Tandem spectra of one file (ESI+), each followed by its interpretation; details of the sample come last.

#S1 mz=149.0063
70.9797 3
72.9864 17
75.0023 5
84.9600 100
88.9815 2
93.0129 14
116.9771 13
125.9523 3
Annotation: Reads as inorganic or metal-containing ion. Observed at 1186 s.

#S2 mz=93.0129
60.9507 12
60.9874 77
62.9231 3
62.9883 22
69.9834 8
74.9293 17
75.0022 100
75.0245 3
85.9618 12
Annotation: CH5N2OS+; most likely CH4N2OS as [M+H]+. No structure assigned. A better scan would help confirm this. Observed at 1187 s.
Candidates for CH4N2OS [M+H]+, with the chance of each: hydroxythiourea, NC(=S)NO (0.09); diazenyl-methyl-oxidosulfanium, C[S+]([O-])N=N (0.06); hydroxy (1E)-N-aminomethanimidothioate, NN=CSO (0.03); hydroxy carbamimidothioate, N=C(N)SO (0.03); none of these (0.79)

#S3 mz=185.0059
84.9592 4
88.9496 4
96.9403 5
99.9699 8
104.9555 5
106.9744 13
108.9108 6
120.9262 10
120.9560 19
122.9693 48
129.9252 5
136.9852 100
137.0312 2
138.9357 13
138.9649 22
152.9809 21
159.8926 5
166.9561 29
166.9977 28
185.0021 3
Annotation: Reads as inorganic or metal-containing ion. Observed at 1188 s.

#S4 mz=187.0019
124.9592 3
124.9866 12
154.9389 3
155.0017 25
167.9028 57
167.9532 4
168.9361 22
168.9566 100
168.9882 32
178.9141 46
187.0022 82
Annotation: Reads as inorganic or metal-containing ion. A better scan would help confirm this. Observed at 1188 s.

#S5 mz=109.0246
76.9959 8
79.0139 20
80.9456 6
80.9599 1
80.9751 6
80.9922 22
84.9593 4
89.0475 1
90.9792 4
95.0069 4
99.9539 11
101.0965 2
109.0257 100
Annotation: Losses from the precursor: C2H4 to 80.9922, CH2O to 79.0139. No confident formula. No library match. Observed at 1191 s.

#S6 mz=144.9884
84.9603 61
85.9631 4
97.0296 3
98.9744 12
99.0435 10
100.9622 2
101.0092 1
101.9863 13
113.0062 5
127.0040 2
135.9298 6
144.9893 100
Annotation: Reads as inorganic or metal-containing ion. Observed at 1193 s.

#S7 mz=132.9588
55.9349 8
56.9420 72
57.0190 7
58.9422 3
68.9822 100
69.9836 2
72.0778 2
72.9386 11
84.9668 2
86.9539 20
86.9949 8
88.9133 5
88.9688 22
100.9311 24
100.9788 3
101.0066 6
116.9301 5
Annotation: Reads as inorganic or metal-containing ion. Observed at 1197 s.

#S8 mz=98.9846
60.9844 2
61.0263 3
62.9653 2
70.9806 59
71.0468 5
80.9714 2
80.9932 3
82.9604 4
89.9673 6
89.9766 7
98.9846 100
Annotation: Reads as inorganic or metal-containing ion. Observed at 1198 s.

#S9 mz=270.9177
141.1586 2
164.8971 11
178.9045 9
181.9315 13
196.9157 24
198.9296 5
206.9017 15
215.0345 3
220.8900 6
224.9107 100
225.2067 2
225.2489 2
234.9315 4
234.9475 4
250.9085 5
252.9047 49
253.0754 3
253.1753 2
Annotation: Reads as inorganic or metal-containing ion. Observed at 1199 s.

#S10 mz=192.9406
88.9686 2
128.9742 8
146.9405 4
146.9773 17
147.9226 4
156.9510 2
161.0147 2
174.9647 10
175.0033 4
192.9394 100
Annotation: Reads as inorganic or metal-containing ion. A better scan would help confirm this. Observed at 1199 s.

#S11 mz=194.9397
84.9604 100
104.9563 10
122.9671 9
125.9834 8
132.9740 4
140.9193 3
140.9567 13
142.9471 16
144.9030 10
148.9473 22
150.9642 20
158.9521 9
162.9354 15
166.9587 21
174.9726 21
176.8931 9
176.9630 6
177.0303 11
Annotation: Reads as inorganic or metal-containing ion. A better scan would help confirm this. Observed at 1200 s.

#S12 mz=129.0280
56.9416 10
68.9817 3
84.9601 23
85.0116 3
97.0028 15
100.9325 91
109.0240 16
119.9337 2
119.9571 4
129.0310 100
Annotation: Reads as inorganic or metal-containing ion. Observed at 1202 s.

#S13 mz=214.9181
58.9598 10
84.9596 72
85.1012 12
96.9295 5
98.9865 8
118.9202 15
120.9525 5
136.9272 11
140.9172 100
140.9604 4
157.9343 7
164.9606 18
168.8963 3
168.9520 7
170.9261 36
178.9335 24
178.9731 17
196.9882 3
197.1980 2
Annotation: Reads as inorganic or metal-containing ion. Observed at 1203 s.

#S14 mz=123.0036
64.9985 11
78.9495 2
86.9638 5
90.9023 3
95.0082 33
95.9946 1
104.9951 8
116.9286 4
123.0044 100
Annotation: Reads as inorganic or metal-containing ion. A better scan would help confirm this. Observed at 1203 s.

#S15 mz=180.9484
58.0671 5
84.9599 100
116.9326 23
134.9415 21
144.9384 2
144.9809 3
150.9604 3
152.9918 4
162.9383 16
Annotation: Reads as inorganic or metal-containing ion. Observed at 1204 s.

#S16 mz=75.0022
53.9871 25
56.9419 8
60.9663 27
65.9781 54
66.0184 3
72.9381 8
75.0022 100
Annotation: Reads as inorganic or metal-containing ion. Observed at 1205 s.

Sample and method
Acquired on: 6545 Q-TOF LC/MS
Run type: blank
Dataset: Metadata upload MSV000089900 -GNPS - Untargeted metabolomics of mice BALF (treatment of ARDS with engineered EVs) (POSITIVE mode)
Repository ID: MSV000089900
